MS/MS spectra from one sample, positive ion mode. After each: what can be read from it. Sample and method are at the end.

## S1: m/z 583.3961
strong (>30%): 307.1530 [C17H23O5+] 361.1998 [C21H29O5+] 391.2092 [C22H31O6+ (loss of C14H24)] 373.1984 [C22H29O5+] 135.1165 [C10H15+] 289.1429 [C17H21O4+]
medium (5-30%): 291.1584 [C17H23O4+] 343.1886 [C21H27O4+] 283.2628 [C18H35O2+] 171.1011 [C9H15O3+] 284.2662 357.2047 [C22H29O4+] 379.2077 109.1008 [C8H13+] 341.1757 125.0957 [C8H13O+] 277.1424 [C16H21O4+] 345.2052 [C21H29O4+] 221.0807 [C12H13O4+] 223.0961 [C12H15O4+] 219.1371 [C14H19O2+] 107.0850 [C8H11+] 133.1010 [C10H13+] 95.0849 [C7H11+] 275.1268 [C16H19O4+] 339.1931 [C22H27O3+] 239.0906 [C12H15O5+] 295.1534 [C16H23O5+]
ID: Tentative composition C36H55O6+. Retention time: 9.4 min.

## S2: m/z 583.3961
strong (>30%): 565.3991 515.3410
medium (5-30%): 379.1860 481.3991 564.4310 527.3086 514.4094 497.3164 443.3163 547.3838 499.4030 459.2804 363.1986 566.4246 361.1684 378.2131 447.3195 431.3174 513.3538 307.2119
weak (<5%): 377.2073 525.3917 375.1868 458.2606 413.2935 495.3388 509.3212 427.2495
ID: The ion is C36H55O6+. This scan alone may not settle the call. Some main peaks are unassigned, so the spectrum may be mixed. Retention time: 9.4 min.

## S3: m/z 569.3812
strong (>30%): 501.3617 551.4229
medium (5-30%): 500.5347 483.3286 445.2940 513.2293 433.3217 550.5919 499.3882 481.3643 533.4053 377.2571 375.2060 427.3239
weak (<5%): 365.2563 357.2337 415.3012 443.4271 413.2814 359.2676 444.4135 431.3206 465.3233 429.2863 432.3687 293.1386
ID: The ion is C35H53O6+. This scan alone may not settle the call. Retention time: 9.4 min.

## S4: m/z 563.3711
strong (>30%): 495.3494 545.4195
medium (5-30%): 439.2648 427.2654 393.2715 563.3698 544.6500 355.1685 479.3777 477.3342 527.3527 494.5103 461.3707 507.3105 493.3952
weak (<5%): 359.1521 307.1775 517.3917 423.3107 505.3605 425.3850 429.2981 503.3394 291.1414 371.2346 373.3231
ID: Tentative composition C36H51O5+. Another ion of the same compound would help confirm this. Retention time: 9.4 min.

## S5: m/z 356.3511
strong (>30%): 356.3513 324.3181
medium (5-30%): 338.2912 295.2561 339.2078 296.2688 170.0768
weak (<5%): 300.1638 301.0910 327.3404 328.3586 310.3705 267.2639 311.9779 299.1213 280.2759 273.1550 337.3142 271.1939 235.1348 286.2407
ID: Tentative composition C22H46NO2+. Some main peaks are unassigned, so the spectrum may be mixed. Retention time: 9.4 min.

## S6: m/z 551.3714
strong (>30%): 359.1841 [C21H27O5+ (loss of C14H24)]
medium (5-30%): 341.1737 [C21H25O4+] 339.1943 [C22H27O3+] 357.2048 [C22H29O4+ (loss of C13H22O)] 277.1425 [C16H21O4+] 427.2465 [C26H35O5+ (loss of C9H16)] 283.1320 [C18H19O3+] 293.1375 [C16H21O5+] 221.0805 [C12H13O4+]
weak (<5%): 397.2358 [C25H33O4+ (loss of C10H18O)] 275.1270 [C16H19O4+] 301.1426 [C18H21O4+] 289.1426 [C17H21O4+] 415.2466 [C25H35O5+ (loss of C10H16)] 219.1011 [C13H15O3+] 413.2310 [C25H33O5+ (loss of C10H18)] 395.2225 409.2357 483.3082 347.1838 209.0801 345.2054 323.1633 271.1317 329.1734
ID: Likely formula C35H50O5 ([M+H]+, ion C35H51O5+). Class: Prenol lipids. Retention time: 9.5 min.

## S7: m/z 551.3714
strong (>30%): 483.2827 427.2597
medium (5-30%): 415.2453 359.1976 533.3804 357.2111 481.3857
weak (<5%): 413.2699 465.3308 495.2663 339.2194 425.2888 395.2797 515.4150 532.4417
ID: Tentative composition C35H51O5+. This scan alone may not settle the call. Some main peaks are unassigned, so the spectrum may be mixed. Retention time: 9.5 min.

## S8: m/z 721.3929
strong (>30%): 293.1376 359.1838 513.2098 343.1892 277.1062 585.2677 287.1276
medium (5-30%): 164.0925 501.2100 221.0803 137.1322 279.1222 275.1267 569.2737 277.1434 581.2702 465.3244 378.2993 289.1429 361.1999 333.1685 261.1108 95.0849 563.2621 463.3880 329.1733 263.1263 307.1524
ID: Low-mass fragments fit 164.0925 C7H10N5+, 137.1322 C10H17+, 95.0849 C7H11+. Formula: undetermined. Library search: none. Retention time: 9.5 min.

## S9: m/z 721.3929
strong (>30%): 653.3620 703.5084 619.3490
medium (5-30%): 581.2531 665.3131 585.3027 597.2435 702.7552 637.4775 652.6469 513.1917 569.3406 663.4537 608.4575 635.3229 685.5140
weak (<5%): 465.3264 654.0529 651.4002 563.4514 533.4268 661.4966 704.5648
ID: Tentative composition C43H53N4O6+. Retention time: 9.5 min.

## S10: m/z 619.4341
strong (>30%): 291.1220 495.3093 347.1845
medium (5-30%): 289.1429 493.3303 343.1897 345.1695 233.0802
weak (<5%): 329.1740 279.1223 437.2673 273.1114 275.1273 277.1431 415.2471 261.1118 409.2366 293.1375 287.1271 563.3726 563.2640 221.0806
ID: Ranked ion formulas (unconfirmed): C40H59O5+, score 0.64. Top candidate: [M+H]+ of C40H58O5. Assuming C40H59O5+: assigned ions: 495.3093 C31H43O5+, 493.3303 C32H45O4+, 347.1845 C20H27O5+, 345.1695 C20H25O5+, 343.1897 C21H27O4+, 329.1740 C20H25O4+, 291.1220 C16H19O5+, 289.1429 C17H21O4+, 279.1223 C15H19O5+, 233.0802 C13H13O4+. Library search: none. Retention time: 9.5 min.

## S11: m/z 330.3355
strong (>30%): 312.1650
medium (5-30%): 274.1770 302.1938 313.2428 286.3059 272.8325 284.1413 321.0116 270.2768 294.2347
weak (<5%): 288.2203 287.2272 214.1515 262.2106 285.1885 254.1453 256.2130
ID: Tentative composition C20H44NO2+. Retention time: 9.5 min.

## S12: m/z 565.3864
strong (>30%): 373.1998 [C22H29O5+ (loss of C14H24)] 355.1896 [C22H27O4+]
medium (5-30%): 357.2049 [C22H29O4+] 339.1943 [C22H27O3+] 235.0958 [C13H15O4+] 289.1424 [C17H21O4+] 291.1581 [C17H23O4+] 301.1427 [C18H21O4+] 283.1322 [C18H19O3+] 441.2624 [C27H37O5+ (loss of C9H16)] 429.2619 [C26H37O5+ (loss of C10H16)]
weak (<5%): 427.2468 [C26H35O5+ (loss of C10H18)] 411.2520 [C26H35O4+ (loss of C10H18O)] 219.1011 [C13H15O3+] 423.2520 409.2361 361.1992 271.1318
ID: Tentative composition C36H53O5+. Class: Prenol lipids. Retention time: 9.5 min.

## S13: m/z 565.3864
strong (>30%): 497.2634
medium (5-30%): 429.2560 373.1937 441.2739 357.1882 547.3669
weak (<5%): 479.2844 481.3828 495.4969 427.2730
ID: Tentative composition C36H53O5+. This scan alone may not settle the call. Some main peaks are unassigned, so the spectrum may be mixed. Retention time: 9.5 min.

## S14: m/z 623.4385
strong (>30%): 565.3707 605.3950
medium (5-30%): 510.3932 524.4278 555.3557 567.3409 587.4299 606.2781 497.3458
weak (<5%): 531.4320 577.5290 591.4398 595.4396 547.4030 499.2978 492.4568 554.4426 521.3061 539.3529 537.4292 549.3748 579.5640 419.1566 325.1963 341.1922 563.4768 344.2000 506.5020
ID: Tentative composition C38H59N2O5+. This scan alone may not settle the call. Retention time: 9.5 min.

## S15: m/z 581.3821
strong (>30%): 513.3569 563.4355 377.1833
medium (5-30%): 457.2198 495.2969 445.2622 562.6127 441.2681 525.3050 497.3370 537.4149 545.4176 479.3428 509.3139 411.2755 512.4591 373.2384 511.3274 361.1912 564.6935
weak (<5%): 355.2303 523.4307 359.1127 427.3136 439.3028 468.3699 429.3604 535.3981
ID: Tentative composition C36H53O6+. This scan alone may not settle the call. Some main peaks are unassigned, so the spectrum may be mixed. Retention time: 9.6 min.

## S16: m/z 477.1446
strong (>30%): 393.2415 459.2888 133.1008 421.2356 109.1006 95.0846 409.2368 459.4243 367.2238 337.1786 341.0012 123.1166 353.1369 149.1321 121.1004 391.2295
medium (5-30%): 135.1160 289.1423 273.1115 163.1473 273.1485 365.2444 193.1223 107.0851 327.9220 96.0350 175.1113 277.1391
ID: Low-mass fragments fit 163.1473 C12H19+, 149.1321 C11H17+, 135.1160 C10H15+, 133.1008 C10H13+, 123.1166 C9H15+, 121.1004 C9H13+, 109.1006 C8H13+, 107.0851 C8H11+, 95.0846 C7H11+. Formula: undetermined. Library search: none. Retention time: 9.6 min.

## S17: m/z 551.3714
strong (>30%): 359.1841 [C21H27O5+ (loss of C14H24)] 293.1376 [C16H21O5+]
medium (5-30%): 357.2047 [C22H29O4+ (loss of C13H22O)] 415.2467 [C25H35O5+ (loss of C10H16)] 397.2362 [C25H33O4+ (loss of C10H18O)] 339.1944 [C22H27O3+] 275.1271 [C16H19O4+] 427.2468 [C26H35O5+ (loss of C9H16)] 341.1739 [C21H25O4+] 343.1892 [C21H27O4+] 395.2554 [C26H35O3+ (loss of C9H16O2)] 277.1426 [C16H21O4+] 221.0804 [C12H13O4+] 289.1426 [C17H21O4+] 283.1322 [C18H19O3+] 347.1843 [C20H27O5+] 483.3091 [C30H43O5+ (loss of C5H8)] 301.1425 [C18H21O4+] 217.0854 [C13H13O3+] 219.1010 [C13H15O3+] 135.1165 [C10H15+] 184.0728 329.1741 [C20H25O4+] 413.2311 [C25H33O5+ (loss of C10H18)]
weak (<5%): 273.1475 [C17H21O3+] 233.0801 [C13H13O4+] 465.2991 [C30H41O4+ (loss of C5H10O)] 409.2356 [C26H33O4+ (loss of C9H18O)]
ID: Tentative composition C35H51O5+. Class: Prenol lipids. Retention time: 9.6 min.

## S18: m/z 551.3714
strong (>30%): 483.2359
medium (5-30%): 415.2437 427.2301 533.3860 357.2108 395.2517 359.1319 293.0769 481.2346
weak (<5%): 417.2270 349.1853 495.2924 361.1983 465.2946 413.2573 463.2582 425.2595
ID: Tentative composition C35H51O5+. This scan alone may not settle the call. Some main peaks are unassigned, so the spectrum may be mixed. Retention time: 9.6 min.

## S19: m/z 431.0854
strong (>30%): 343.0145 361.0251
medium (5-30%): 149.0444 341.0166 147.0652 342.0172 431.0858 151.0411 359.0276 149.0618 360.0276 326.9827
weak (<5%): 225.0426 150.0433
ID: Reads as metal adduct ion. Retention time: 9.7 min.

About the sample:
Source given for the study: soil microbial community
Instrument: LTQ Orbitrap Velos Pro
Material: arid grassland soil
Treatment: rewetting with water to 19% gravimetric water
Time: 90 min after wet-up
Method: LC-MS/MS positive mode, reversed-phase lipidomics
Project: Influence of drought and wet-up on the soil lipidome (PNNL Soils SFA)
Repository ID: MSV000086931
